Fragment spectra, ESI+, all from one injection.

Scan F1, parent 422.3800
peak_list = [(405.3557,100,"C23H49O5+ (NH3 lost)"),(195.1214,36,"C8H19O5+"),(406.3578,29),(133.0849,9),(177.1108,8),(251.0446,8),(299.2964,7),(340.2906,4),(407.3609,4),(211.2392,3),(127.1484,3),(317.3020,3),(339.2829,3),(135.1169,2)]
Result: Best ion formula, uncertain: C23H52NO5+. This scan alone may not settle the call. Eluted at 7.7 min.
Structure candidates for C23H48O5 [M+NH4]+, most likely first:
2-[2-[2-(2-pentadecoxyethoxy)ethoxy]ethoxy]ethanol, CCCCCCCCCCCCCCCOCCOCCOCCOCCO, p=0.24
none of these, p=0.76

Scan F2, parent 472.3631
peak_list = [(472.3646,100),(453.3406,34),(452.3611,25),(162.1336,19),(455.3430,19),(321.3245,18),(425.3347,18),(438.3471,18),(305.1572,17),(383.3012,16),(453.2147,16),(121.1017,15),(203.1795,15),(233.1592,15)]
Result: Best ion formula, uncertain: C24H51NNaO6+. Another ion of the same compound would help confirm this. Eluted at 7.7 min.

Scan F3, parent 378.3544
peak_list = [(151.0952,100,"C6H15O4+"),(361.3288,79,"C21H45O4+ (NH3 lost)"),(133.0842,25),(299.2928,18,"C19H39O2+ (C2H9NO2 lost)"),(362.3315,16),(152.0990,15),(255.2634,8),(89.0598,6),(141.1623,5,"C10H21+"),(127.1467,5,"C9H19+"),(111.1167,4,"C8H15+"),(153.0997,4),(355.1893,4),(357.1909,4)]
Result: [M+NH4]+ of C21H44O4; a weak lead is 2-[2-(2-pentadecoxyethoxy)ethoxy]ethanol, CCCCCCCCCCCCCCCOCCOCCOCCO or something close to it. Likely class: Organooxygen compounds. Eluted at 7.7 min.
Structure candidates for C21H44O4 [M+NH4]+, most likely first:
2-[2-(2-pentadecoxyethoxy)ethoxy]ethanol, CCCCCCCCCCCCCCCOCCOCCOCCO, p=0.58
none of these, p=0.42

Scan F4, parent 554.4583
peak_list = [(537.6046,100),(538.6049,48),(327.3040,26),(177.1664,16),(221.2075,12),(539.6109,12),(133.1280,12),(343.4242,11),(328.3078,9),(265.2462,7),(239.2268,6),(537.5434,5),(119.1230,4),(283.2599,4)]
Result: Composition C29H64NO8+; not identified further. This scan alone may not settle the call. Some main peaks are unassigned, so the spectrum may be mixed. Eluted at 7.7 min.

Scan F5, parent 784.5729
peak_list = [(784.5773,100,"C40H82NO13+ precursor"),(309.2775,67,"C20H37O2+"),(781.4707,19),(767.5525,14,"C40H79O13+ (NH3 lost)"),(310.2818,14),(781.4219,11),(782.4681,8),(124.0810,5),(768.5507,5,"C39H78NO13+ (CH4 lost)"),(701.5251,5),(780.4171,5),(780.4584,5),(150.1002,4),(364.1505,4)]
Result: Likely formula C40H78O13 ([M+NH4]+, ion C40H82NO13+). This scan alone may not settle the call. Eluted at 7.6 min.
Structure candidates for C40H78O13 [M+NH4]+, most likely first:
CCCCCCCCC=CCCCCCCCC(=O)OCCOCCOCCOCCOCCOCCOCCOCCOCCOCCOCCO (in silico), p=0.15
none of these, p=0.85

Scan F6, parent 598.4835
peak_list = [(598.4859,100,"C31H68NO9+ precursor"),(581.4590,70,"C31H65O9+ (NH3 lost)"),(582.4609,29),(299.2908,15,"C19H39O2+"),(596.3985,14),(343.3206,14),(595.3821,13),(371.2289,12,"C16H35O9+"),(301.2133,12,"C20H29O2+"),(265.1643,11,"C12H25O6+"),(133.0867,10),(592.9227,10),(596.3833,8),(344.3202,6)]
Result: Best ion formula, uncertain: C31H68NO9+. This scan alone may not settle the call. Eluted at 7.6 min.

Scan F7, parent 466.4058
peak_list = [(449.3829,100,"C25H53O6+ (NH3 lost)"),(450.3866,68),(239.1482,51,"C10H23O6+"),(299.2967,31),(133.0863,26),(343.3156,16),(177.1114,16),(240.1515,15),(211.2463,14),(451.3880,14),(195.1192,10),(466.4114,10,"C25H56NO6+ precursor"),(127.1494,9),(221.1422,9)]
Result: Likely formula C25H52O6 ([M+NH4]+, ion C25H56NO6+). Eluted at 7.7 min.
Structure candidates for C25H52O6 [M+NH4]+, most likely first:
CCCCCCCCCCCCCCCOCCOCCOCCOCCOCCO, p=0.48
CC(C)CCCC(C)CCCC(C)CCOCCOCCOCCOCCOCCO, p=0.04
none of these, p=0.48

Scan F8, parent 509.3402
peak_list = [(509.3433,100,"C27H50NaO7+ precursor"),(239.2346,8,"C16H31O+"),(283.1754,5,"C12H27O7+"),(257.2432,5,"C16H33O2+"),(507.3553,5),(109.1003,4,"C8H13+"),(493.4077,3),(471.3458,3),(197.0772,3,"C8H14NaO4+"),(275.2523,2),(474.3666,2),(163.1096,2),(460.8158,2),(467.3371,2)]
Result: Best ion formula, uncertain: C27H50NaO7+. Eluted at 7.6 min.

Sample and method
Organism or sample type: Homo sapiens
Mass spectrometer: maXis
Material: skin swab
Dataset: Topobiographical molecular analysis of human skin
